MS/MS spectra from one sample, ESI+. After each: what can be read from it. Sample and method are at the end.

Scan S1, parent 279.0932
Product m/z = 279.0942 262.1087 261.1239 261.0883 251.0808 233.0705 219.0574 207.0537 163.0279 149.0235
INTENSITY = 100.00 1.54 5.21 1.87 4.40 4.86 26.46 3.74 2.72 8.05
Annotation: Ion formula probably C18H16OP+. Retention time: 1.8 min.

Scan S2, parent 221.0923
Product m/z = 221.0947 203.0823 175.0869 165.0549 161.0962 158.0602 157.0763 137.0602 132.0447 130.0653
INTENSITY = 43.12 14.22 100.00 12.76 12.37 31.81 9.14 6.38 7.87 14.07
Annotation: Tentatively Oxindolylalanine, NC(CC1C(=O)Nc2ccccc21)C(=O)O (C11H12N2O3, [M+H]+). Retention time: 1.9 min.
Assigned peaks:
  130.0653 = C9H8N+ loss of C2H5NO3
  132.0447 = C8H6NO+ loss of C3H7NO2
  137.0602 = C8H9O2+ loss of C3H4N2O
  157.0763 = C10H9N2+ loss of CH2O2 + H2O
  158.0602 = C10H8NO+ loss of CH5NO2
  165.0549 = C9H9O3+ loss of C2H4N2
  175.0869 = C10H11N2O+ loss of CH2O2
  203.0823 = C11H11N2O2+ loss of H2O
  221.0947 = C11H13N2O3+ (precursor)
Candidates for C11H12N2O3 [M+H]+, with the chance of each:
  Oxindolylalanine, NC(CC1C(=O)Nc2ccccc21)C(=O)O, p=61%
  O=C(O)C1CC2c3ccccc3NOC2N1, p=4%
  2-(3-amino-2-oxo-3,4-dihydro-1H-quinolin-4-yl)acetic acid, NC1C(=O)Nc2ccccc2C1CC(=O)O, p=4%
  O=C(O)C1CC2(O)c3ccccc3NC2N1, p=3%
  something else, p=28%

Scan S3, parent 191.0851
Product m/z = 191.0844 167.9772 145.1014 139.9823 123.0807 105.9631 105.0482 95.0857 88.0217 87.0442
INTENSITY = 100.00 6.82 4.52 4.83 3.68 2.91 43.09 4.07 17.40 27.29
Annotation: Ion formula probably C7H15N2O2S+. Retention time: 2.0 min.
Assigned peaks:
  87.0442 = C4H7O2+
  88.0217 = C3H6NS+
  95.0857 = C7H11+ loss of H4N2O2S
  105.0482 = C3H9N2S+ loss of C4H6O2
  191.0844 = C7H15N2O2S+ (precursor)

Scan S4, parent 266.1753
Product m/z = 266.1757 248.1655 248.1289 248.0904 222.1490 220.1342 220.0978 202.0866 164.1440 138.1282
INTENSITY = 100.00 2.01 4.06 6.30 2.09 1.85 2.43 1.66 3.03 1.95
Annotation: Ion formula probably C15H24NO3+. Retention time: 2.1 min.

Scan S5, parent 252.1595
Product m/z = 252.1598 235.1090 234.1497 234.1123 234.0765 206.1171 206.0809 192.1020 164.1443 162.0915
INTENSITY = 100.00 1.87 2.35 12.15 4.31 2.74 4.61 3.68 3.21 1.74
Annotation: Ion formula probably C14H22NO3+. Retention time: 2.1 min.

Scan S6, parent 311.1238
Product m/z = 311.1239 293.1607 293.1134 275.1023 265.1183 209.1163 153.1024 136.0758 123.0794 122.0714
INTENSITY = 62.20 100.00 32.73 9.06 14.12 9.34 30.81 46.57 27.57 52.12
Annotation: Ion formula probably C14H19N2O6+. Retention time: 2.1 min.

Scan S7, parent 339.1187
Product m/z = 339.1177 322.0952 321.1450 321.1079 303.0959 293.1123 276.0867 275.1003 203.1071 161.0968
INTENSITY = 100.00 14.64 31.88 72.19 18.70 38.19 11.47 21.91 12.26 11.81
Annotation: Likely formula C15H18N2O7 ([M+H]+, ion C15H19N2O7+). Retention time: 2.1 min.
Assigned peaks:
  161.0968 = C11H13O+
  203.1071 = C13H15O2+
  275.1003 = C11H17NO7+•
  276.0867 = C14H14NO5+ loss of CH5NO2
  321.1079 = C15H17N2O6+ loss of H2O
  339.1177 = C15H19N2O7+ (precursor)

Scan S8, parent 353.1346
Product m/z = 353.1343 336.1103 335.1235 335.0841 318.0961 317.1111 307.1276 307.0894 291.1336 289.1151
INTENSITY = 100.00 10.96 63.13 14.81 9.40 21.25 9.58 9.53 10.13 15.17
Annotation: Ion formula probably C16H21N2O7+. Retention time: 2.2 min.
Assigned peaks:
  289.1151 = C12H19NO7+•
  291.1336 = C15H19N2O4+ loss of CH2O3
  335.1235 = C16H19N2O6+ loss of H2O
  353.1343 = C16H21N2O7+ (precursor)

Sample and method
Source given for the study: environmental samples
Instrument: Q Exactive
Preparation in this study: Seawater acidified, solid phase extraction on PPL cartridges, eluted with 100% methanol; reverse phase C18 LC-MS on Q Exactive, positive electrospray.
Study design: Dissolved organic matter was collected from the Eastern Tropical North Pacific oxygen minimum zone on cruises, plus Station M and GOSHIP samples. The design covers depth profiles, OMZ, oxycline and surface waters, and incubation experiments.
Extract: solid phase extraction (PPL), methanol
Material: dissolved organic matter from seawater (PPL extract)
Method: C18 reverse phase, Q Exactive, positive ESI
Dataset: Lab ETNP 2017 and 2018
Keywords: DOM, marine metabolomes
MassIVE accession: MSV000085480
